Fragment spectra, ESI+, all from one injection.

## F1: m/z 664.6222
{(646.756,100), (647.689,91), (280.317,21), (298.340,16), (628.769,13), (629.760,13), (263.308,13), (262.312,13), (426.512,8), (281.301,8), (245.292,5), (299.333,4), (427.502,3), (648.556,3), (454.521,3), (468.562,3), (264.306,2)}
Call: Reads as inorganic or metal-containing ion. (p = 0.65). It comes off at 24.4 min.

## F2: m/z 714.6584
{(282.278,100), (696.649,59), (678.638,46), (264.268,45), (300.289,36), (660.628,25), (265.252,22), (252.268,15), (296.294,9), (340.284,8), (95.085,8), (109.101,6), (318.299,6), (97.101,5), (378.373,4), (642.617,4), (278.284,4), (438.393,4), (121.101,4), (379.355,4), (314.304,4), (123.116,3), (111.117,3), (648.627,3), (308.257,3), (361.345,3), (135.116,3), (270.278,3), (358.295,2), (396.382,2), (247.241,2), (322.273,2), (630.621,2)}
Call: Tentatively the lipid Cer 43:0;O5 (C43H87NO6, [M+H]+). (p = 0.59). It comes off at 24.7 min.
Annotated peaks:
  696.649 C43H86NO5+ (H2O lost)
  678.638 C43H84NO4+ (2 H2O lost)
  660.628 C43H82NO3+ (3 H2O lost)
  642.617 C43H80NO2+ (H8O4 lost)
  378.373 C25H48NO+
  340.284 C20H38NO3+
  318.299 C18H40NO3+
  300.289 C18H38NO2+
  296.294 C19H38NO+
  282.278 C18H36NO+
  265.252 C18H33O+
  264.268 C18H34N+
  252.268 C17H34N+
  109.101 C8H13+
  97.101 C7H13+
  95.085 C7H11+

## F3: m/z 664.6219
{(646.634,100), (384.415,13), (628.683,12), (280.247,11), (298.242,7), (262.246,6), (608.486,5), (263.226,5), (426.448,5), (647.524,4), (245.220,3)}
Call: The ion is C42H82NO4+. This scan alone may not settle the call. Some main peaks are unassigned, so the spectrum may be mixed. It comes off at 24.5 min.

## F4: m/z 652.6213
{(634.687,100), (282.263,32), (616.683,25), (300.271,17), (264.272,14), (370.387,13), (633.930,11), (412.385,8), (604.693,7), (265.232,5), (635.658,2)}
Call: Ion formula probably C41H82NO4+. Some main peaks are unassigned, so the spectrum may be mixed. It comes off at 24.4 min.

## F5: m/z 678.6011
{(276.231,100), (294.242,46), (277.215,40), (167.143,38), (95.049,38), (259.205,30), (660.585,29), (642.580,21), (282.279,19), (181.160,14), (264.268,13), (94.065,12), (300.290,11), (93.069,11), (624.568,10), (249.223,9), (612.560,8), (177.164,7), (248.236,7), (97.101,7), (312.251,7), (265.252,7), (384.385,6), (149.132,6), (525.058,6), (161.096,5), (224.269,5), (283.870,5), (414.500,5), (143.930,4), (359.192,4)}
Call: Ion C42H80NO5+, likely [M+H]+ of C42H79NO5; structure open. (p = 0.76). It comes off at 24.4 min.
Annotated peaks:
  642.580 C42H76NO3+ (2 H2O lost)
  624.568 C42H74NO2+ (3 H2O lost)
  294.242 C18H32NO2+
  282.279 C18H36NO+
  277.215 C18H29O2+
  276.231 C18H30NO+
  265.252 C18H33O+
  264.268 C18H34N+
  259.205 C18H27O+
  248.236 C17H30N+
  167.143 C11H19O+
  161.096 C11H13O+
  149.132 C11H17+
  97.101 C7H13+
  95.049 C6H7O+
  94.065 C6H8N+
  93.069 C7H9+

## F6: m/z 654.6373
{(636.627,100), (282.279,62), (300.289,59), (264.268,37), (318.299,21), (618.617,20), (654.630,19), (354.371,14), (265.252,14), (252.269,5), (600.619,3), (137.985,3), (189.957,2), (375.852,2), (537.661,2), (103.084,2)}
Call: Probably Cer 41:0;O3, C41H83NO4, as [M+H]+. (p = 0.78). It comes off at 24.8 min.
Annotated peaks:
  654.630 C41H84NO4+ precursor
  636.627 C41H82NO3+ (H2O lost)
  618.617 C41H80NO2+ (2 H2O lost)
  354.371 C23H48NO+
  318.299 C18H40NO3+
  300.289 C18H38NO2+
  282.279 C18H36NO+
  265.252 C18H33O+
  264.268 C18H34N+

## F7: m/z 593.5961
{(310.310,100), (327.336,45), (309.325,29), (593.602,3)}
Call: [M+H]+ of C38H76N2O2; probably CCCCCCCCCCCCCCCCCC(=O)NCCNC(=O)CCCCCCCCCCCCCCCCC or a near isomer. Class: Fatty Acyls. (p = 0.75). It comes off at 24.4 min.
Chance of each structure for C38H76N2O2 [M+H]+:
  CCCCCCCCCCCCCCCCCC(=O)NCCNC(=O)CCCCCCCCCCCCCCCCC, p=0.75
  something else, p=0.25
Annotated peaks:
  593.602 C38H77N2O2+ precursor
  327.336 C20H43N2O+
  310.310 C20H40NO+
  309.325 C20H41N2+

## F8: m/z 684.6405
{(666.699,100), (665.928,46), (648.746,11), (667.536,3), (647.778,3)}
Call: Reads as inorganic or metal-containing ion. This scan alone may not settle the call. (p = 0.77). It comes off at 24.6 min.

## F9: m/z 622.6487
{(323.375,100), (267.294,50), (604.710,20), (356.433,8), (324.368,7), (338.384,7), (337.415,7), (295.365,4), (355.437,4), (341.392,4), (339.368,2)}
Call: Ion formula probably C41H84NO2+. This scan alone may not settle the call. It comes off at 24.7 min.

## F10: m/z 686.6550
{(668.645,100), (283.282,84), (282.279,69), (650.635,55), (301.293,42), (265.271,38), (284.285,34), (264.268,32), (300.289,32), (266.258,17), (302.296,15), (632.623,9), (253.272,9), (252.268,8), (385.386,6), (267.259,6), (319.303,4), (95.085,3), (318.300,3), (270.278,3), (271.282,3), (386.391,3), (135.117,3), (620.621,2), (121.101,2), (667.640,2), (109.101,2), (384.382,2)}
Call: Ion formula probably C42H86NO5+. What was isolated is the M+2 isotope of that ion. It comes off at 24.7 min.

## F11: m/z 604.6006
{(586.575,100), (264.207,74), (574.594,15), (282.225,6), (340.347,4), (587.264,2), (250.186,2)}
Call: The ion is C40H78NO2+. This scan alone may not settle the call. Some main peaks are unassigned, so the spectrum may be mixed. It comes off at 24.8 min.

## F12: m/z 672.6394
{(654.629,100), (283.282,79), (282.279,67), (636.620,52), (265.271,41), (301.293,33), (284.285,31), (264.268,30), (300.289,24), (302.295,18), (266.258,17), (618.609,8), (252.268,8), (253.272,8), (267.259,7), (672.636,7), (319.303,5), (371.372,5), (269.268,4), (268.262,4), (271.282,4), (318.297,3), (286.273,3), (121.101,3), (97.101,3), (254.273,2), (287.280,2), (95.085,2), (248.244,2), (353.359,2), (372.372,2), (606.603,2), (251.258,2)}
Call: Ion formula probably C41H84NO5+. What was isolated is the M+2 isotope of that ion. It comes off at 24.5 min.

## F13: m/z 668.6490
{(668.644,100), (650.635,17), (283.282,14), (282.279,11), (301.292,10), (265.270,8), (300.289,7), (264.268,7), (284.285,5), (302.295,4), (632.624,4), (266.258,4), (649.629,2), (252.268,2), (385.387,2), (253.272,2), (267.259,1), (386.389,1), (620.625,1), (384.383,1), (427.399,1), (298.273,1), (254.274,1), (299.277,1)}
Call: Reads as inorganic or metal-containing ion. This scan alone may not settle the call. (p = 0.60). It comes off at 24.7 min.

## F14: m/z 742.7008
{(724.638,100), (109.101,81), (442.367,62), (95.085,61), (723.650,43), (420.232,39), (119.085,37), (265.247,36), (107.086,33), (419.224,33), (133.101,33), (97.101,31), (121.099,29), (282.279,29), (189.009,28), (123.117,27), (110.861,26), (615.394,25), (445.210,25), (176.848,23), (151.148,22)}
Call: Small ions: 151.148 C11H19+, 133.101 C10H13+, 123.117 C9H15+, 119.085 C9H11+, 109.101 C8H13+, 107.086 C8H11+, 97.101 C7H13+, 95.085 C7H11+. It comes off at 24.8 min.

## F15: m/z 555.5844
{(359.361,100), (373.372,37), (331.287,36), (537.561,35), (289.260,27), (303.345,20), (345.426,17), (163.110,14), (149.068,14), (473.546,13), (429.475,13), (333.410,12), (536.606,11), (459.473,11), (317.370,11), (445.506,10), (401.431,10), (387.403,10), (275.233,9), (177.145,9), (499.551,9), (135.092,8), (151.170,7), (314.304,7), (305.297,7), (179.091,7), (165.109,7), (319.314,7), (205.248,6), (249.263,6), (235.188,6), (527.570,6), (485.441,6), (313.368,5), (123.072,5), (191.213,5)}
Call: The ion is C40H75+. This scan alone may not settle the call. Some main peaks are unassigned, so the spectrum may be mixed. It comes off at 24.6 min.

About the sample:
Source given for the study: soil microbial community
Acquired on: LTQ Orbitrap Velos Pro
Sample: material: arid grassland soil; method: LC-MS/MS positive mode, reversed-phase lipidomics; time: 30 min after wet-up; treatment: rewetting with water to 19% gravimetric water
Title: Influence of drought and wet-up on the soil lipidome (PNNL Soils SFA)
Tags: soil lipidomics, drought, wet-up
